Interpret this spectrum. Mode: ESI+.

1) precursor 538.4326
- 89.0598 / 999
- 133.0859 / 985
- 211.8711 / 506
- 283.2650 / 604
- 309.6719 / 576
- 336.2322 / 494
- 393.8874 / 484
Ion formula probably C28H60NO8+. This ion alone may not settle the call. Eluted at 70 s. Collision energy 35.

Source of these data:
Species: Homo sapiens
MS platform: Obitrap ID-X Tribrid
This injection: material: tibial bone; method: reversed-phase C18, positive ESI, lipidomics; clinical group: deceased body donor; time: 2-10 days (fresh, pre-placement); decomposition stage: Fresh
Data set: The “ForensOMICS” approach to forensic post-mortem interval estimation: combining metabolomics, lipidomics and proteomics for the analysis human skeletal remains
